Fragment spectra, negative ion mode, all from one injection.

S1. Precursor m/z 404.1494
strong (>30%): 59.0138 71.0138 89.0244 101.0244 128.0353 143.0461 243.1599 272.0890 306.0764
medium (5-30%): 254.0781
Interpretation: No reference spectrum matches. Tentative formulas, best first: C16H26N3O7S-, score 0.13. By mass alone: 143.0461 C5H7N2O3-, 128.0353 C5H6NO3-, 101.0244 C4H5O3-, 89.0244 C3H5O3-, 71.0138 C3H3O2-, 59.0138 C2H3O2-. Often a marker: 89.0244 (lactate); isomers are possible. Energy setting: 27.5.

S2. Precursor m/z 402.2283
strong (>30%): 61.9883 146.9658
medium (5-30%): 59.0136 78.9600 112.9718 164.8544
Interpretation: Tentative composition C23H32NO5-. Energy setting: 27.5.
Assigned peaks: 59.0136: C2H3O2-

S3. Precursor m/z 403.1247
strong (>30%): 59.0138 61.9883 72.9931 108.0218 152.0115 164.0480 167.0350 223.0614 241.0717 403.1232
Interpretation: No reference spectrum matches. No confident formula. Mass differences fit C6H10O5 to 241.0717, C6H12O6 to 223.0614. By mass alone: 72.9931 C2HO3-, 59.0138 C2H3O2-. Energy setting: 27.5.

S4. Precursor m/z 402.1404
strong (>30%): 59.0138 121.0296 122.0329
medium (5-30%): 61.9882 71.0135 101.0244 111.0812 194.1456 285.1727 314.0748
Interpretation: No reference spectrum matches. No confident formula. By mass alone: 101.0244 C4H5O3-, 71.0135 C3H3O2-, 59.0138 C2H3O2-. Energy setting: 27.5.

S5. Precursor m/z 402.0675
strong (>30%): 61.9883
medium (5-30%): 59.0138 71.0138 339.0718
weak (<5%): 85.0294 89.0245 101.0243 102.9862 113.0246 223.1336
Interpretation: Tentative composition C15H16NO12-. Energy setting: 27.5.
Assigned peaks: 59.0138: C2H3O2-; 71.0138: C3H3O2-; 89.0245: C3H5O3-

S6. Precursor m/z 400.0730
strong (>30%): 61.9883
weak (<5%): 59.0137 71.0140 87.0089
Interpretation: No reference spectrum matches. No confident formula. Energy setting: 27.5.

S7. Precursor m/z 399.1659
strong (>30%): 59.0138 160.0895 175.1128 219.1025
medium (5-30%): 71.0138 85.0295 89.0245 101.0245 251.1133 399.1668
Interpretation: Tentatively Hexose +, CC1=CC(=O)CC(C)(C)C1(O)C=CC(=O)COC1OC(CO)C(O)C(O)C1O or a related isomer (C19H28O9, [M-H]-). Energy setting: 27.5.
Structure candidates for C19H28O9 [M-H]-, most likely first: 10% Hexose +, CC1=CC(=O)CC(C)(C)C1(O)C=CC(=O)COC1OC(CO)C(O)C(O)C1O; 90% other
Assigned peaks: 59.0138: C2H3O2-; 71.0138: C3H3O2-; 85.0295: C4H5O2-; 89.0245: C3H5O3-; 101.0245: C4H5O3-; 160.0895: C11H12O-•; 175.1128: C12H15O-; 219.1025: C13H15O3-; 399.1668: precursor

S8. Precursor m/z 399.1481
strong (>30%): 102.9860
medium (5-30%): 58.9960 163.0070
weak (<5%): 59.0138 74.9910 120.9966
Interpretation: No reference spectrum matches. Tentative formulas, best first: C19H27O7S-, score 0.31. Energy setting: 27.5.

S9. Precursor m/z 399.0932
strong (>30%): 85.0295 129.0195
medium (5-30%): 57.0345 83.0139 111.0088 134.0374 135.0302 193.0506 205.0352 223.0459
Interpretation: Tentatively COc1cc(C=CC(=O)OC(C(=O)O)C(O)C(OC)C(O)C(=O)O)ccc1O or a related isomer (C17H20O11, [M-H]-). Energy setting: 27.5.
Structure candidates for C17H20O11 [M-H]-, most likely first: 23% COc1cc(C=CC(=O)OC(C(=O)O)C(O)C(OC)C(O)C(=O)O)ccc1O; 77% other
Assigned peaks: 57.0345: C3H5O-; 83.0139: C4H3O2-; 85.0295: C4H5O2-; 111.0088: C5H3O3-; 129.0195: C5H5O4-; 134.0374: C8H6O2-•; 135.0302: C4H7O5-; 193.0506: C10H9O4-; 205.0352: C7H9O7-; 223.0459: C7H11O8-

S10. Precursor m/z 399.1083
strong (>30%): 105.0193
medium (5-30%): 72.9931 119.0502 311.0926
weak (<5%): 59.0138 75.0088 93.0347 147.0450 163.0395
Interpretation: Tentative composition C21H19O8-. Energy setting: 27.5.
Assigned peaks: 59.0138: C2H3O2-; 72.9931: C2HO3-; 105.0193: C3H5O4-; 119.0502: C8H7O-; 311.0926: C18H15O5- (loss of C3H4O3)

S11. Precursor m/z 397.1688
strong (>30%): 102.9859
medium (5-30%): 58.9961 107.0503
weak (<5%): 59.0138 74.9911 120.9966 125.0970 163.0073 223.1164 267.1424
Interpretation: Likely formula C20H30O6S ([M-H]-, ion C20H29O6S-). Energy setting: 27.5.
Assigned peaks: 58.9961: C2H3S-; 59.0138: C2H3O2-; 102.9859: C3H3O2S-; 107.0503: C7H7O-; 120.9966: C3H5O3S-; 163.0073: C5H7O4S-; 267.1424: C15H23O2S-

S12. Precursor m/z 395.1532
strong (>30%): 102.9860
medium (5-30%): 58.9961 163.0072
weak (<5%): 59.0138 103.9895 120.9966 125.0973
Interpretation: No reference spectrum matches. Tentative formulas, best first: C20H27O6S-, score 0.84. If right, neutral C20H28O6S, [M-H]-. Under C20H27O6S-: peaks explained: 163.0072 C5H7O4S-, 120.9966 C3H5O3S-, 102.9860 C3H3O2S-, 59.0138 C2H3O2-, 58.9961 C2H3S-. Energy setting: 27.5.

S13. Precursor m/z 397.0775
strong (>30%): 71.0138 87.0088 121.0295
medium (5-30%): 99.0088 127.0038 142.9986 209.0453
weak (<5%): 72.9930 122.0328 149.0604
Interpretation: Likely formula C17H18O11 ([M-H]-, ion C17H17O11-). Energy setting: 27.5.
Assigned peaks: 71.0138: C3H3O2-; 72.9930: C2HO3-; 87.0088: C3H3O3-; 99.0088: C4H3O3-; 121.0295: C7H5O2-; 127.0038: C5H3O4-; 142.9986: C5H3O5-; 209.0453: C10H9O5-

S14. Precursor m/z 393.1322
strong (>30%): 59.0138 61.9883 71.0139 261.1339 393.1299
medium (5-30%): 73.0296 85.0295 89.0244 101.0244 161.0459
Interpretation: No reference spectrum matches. No confident formula. By mass alone: 101.0244 C4H5O3-, 89.0244 C3H5O3-, 85.0295 C4H5O2-, 73.0296 C3H5O2-, 71.0139 C3H3O2-, 59.0138 C2H3O2-. Often a marker: 89.0244 (lactate); isomers are possible. Energy setting: 27.5.

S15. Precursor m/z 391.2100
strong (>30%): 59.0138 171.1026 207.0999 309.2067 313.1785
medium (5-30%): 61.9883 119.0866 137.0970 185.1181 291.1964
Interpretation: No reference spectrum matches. No confident formula. By mass alone: 119.0866 C9H11-, 59.0138 C2H3O2-. Energy setting: 27.5.

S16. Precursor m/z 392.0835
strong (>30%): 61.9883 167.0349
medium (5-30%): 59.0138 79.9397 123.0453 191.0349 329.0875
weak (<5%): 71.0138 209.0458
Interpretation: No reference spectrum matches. No confident formula. By mass alone: 123.0453 C7H7O2-, 59.0138 C2H3O2-. Energy setting: 27.5.

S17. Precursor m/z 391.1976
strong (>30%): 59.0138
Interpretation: Likely formula C18H32O9 ([M-H]-, ion C18H31O9-). Energy setting: 27.5.
Assigned peaks: 59.0138: C2H3O2-

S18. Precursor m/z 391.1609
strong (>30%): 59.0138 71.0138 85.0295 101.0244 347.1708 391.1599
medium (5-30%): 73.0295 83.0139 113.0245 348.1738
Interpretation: Likely formula C17H28O10 ([M-H]-, ion C17H27O10-). Energy setting: 27.5.
Assigned peaks: 59.0138: C2H3O2-; 71.0138: C3H3O2-; 73.0295: C3H5O2-; 83.0139: C4H3O2-; 85.0295: C4H5O2-; 101.0244: C4H5O3-; 113.0245: C5H5O3-; 391.1599: precursor

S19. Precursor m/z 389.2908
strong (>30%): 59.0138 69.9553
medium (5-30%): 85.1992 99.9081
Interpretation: The ion is C21H41O6-. Energy setting: 27.5.
Assigned peaks: 59.0138: C2H3O2-

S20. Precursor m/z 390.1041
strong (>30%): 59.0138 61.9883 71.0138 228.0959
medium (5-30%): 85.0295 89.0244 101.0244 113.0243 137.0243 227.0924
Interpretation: Tentative composition C15H20NO11-. Energy setting: 27.5.
Assigned peaks: 59.0138: C2H3O2-; 71.0138: C3H3O2-; 85.0295: C4H5O2-; 89.0244: C3H5O3-; 101.0244: C4H5O3-; 113.0243: C5H5O3-; 137.0243: C7H5O3-; 227.0924: C11H15O5-

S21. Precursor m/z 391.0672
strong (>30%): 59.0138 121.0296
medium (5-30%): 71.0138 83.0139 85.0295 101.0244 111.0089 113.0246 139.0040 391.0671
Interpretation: Tentative composition C18H15O10-. Energy setting: 27.5.
Assigned peaks: 59.0138: C2H3O2-; 71.0138: C3H3O2-; 83.0139: C4H3O2-; 85.0295: C4H5O2-; 101.0244: C4H5O3-; 111.0089: C5H3O3-; 113.0246: C5H5O3-; 121.0296: C7H5O2-; 391.0671: precursor

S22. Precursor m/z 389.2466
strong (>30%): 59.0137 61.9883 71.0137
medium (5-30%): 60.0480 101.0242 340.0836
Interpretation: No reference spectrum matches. No confident formula. By mass alone: 101.0242 C4H5O3-, 71.0137 C3H3O2-, 59.0137 C2H3O2-. Energy setting: 27.5.

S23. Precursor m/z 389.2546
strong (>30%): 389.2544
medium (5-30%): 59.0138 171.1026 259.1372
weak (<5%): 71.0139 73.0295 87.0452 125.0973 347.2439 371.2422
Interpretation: The ion is C20H37O7-. Energy setting: 27.5.
Assigned peaks: 59.0138: C2H3O2-; 71.0139: C3H3O2-; 73.0295: C3H5O2-; 87.0452: C4H7O2-; 125.0973: C8H13O-; 171.1026: C9H15O3-; 347.2439: C18H35O6- (loss of C2H2O); 389.2544: precursor

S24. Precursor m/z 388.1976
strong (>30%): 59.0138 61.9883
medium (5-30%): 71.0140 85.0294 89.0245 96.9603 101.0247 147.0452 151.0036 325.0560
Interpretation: Tentative composition C18H30NO8-. Energy setting: 27.5.
Assigned peaks: 59.0138: C2H3O2-; 71.0140: C3H3O2-; 85.0294: C4H5O2-; 89.0245: C3H5O3-; 101.0247: C4H5O3-; 147.0452: C9H7O2-

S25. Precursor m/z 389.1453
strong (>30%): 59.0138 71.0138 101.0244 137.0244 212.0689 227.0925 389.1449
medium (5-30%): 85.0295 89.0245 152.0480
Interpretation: Tentatively COc1cc(CC(O)COC2OC(CO)C(O)C(O)C2O)cc(OC)c1O or a related isomer (C17H26O10, [M-H]-). Likely class: Fatty Acyls. Energy setting: 27.5.
Structure candidates for C17H26O10 [M-H]-, most likely first: 22% COc1cc(CC(O)COC2OC(CO)C(O)C(O)C2O)cc(OC)c1O; 7% Todatriol glucoside, COc1cc(CC(O)COC2OC(CO)C(O)C(O)C2O)cc(O)c1OC; 71% other
Assigned peaks: 59.0138: C2H3O2-; 71.0138: C3H3O2-; 85.0295: C4H5O2-; 89.0245: C3H5O3-; 101.0244: C4H5O3-; 137.0244: C7H5O3-; 152.0480: C8H8O3-•; 212.0689: C10H12O5-•; 227.0925: C11H15O5-; 389.1449: precursor

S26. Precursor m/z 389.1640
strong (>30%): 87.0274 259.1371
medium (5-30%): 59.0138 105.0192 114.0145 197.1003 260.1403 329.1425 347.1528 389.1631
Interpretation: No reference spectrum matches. No confident formula. Mass differences fit C2H4O2 to 329.1425. By mass alone: 105.0192 C3H5O4-, 59.0138 C2H3O2-. Energy setting: 27.5.

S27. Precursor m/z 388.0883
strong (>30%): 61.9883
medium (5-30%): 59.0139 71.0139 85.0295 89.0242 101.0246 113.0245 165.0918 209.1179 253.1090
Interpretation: Tentative composition C15H18NO11-. Energy setting: 27.5.
Assigned peaks: 59.0139: C2H3O2-; 71.0139: C3H3O2-; 85.0295: C4H5O2-; 89.0242: C3H5O3-; 101.0246: C4H5O3-; 113.0245: C5H5O3-; 165.0918: C10H13O2-; 253.1090: C13H17O5-

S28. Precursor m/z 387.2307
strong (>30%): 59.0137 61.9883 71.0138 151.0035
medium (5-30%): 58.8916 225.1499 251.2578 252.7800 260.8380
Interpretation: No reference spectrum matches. No confident formula. By mass alone: 71.0138 C3H3O2-, 59.0137 C2H3O2-. Energy setting: 27.5.

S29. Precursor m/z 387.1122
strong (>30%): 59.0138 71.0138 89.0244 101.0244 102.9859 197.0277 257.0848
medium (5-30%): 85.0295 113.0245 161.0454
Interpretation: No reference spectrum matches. No confident formula. By mass alone: 113.0245 C5H5O3-, 101.0244 C4H5O3-, 89.0244 C3H5O3-, 85.0295 C4H5O2-, 71.0138 C3H3O2-, 59.0138 C2H3O2-. Often a marker: 113.0245 (hexuronic acid or hexose fragment), 89.0244 (lactate); isomers are possible. Energy setting: 27.5.

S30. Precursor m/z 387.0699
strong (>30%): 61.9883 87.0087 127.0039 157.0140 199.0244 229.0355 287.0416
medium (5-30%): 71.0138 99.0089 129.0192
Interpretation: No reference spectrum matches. No confident formula. By mass alone: 127.0039 C5H3O4-, 99.0089 C4H3O3-, 87.0087 C3H3O3-, 71.0138 C3H3O2-. Energy setting: 27.5.

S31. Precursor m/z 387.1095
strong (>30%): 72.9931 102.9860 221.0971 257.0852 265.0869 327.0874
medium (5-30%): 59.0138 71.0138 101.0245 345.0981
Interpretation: Tentative composition C20H19O8-. Energy setting: 27.5.
Assigned peaks: 59.0138: C2H3O2-; 71.0138: C3H3O2-; 72.9931: C2HO3-; 101.0245: C4H5O3-; 221.0971: C16H13O-; 265.0869: C17H13O3-; 327.0874: C18H15O6- (loss of C2H4O2); 345.0981: C18H17O7- (loss of C2H2O)

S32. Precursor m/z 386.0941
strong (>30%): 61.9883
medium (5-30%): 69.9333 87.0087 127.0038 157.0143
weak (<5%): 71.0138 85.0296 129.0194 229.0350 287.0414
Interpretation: Tentative composition C12H20NO13-. Energy setting: 27.5.
Assigned peaks: 71.0138: C3H3O2-; 87.0087: C3H3O3-; 127.0038: C5H3O4-; 129.0194: C5H5O4-; 157.0143: C6H5O5-

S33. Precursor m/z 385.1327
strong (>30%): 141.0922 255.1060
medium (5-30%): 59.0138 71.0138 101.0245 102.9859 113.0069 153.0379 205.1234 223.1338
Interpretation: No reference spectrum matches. Tentative formulas, best first: C18H25O7S-, score 0.88. If right, neutral C18H26O7S, [M-H]-. Under C18H25O7S-: assigned ions: 255.1060 C13H19O3S-, 223.1338 C13H19O3-, 205.1234 C13H17O2-, 153.0379 C8H9OS-, 141.0922 C8H13O2-, 113.0069 C5H5OS-, 102.9859 C3H3O2S-, 101.0245 C4H5O3-, 71.0138 C3H3O2-, 59.0138 C2H3O2-. Energy setting: 27.5.

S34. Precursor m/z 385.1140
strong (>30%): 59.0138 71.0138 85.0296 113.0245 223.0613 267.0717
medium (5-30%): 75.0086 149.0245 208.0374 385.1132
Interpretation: Likely formula C17H22O10 ([M-H]-, ion C17H21O10-). Energy setting: 27.5.
Assigned peaks: 59.0138: C2H3O2-; 71.0138: C3H3O2-; 75.0086: C2H3O3-; 85.0296: C4H5O2-; 113.0245: C5H5O3-; 149.0245: C8H5O3-; 208.0374: C10H8O5-•; 223.0613: C11H11O5-; 385.1132: precursor

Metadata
Study organism: Euonymus alatus
Acquired on: Q Exactive
Data set: Reference metabolome of Euonymus alatus, several tissues, redundant spectra removed
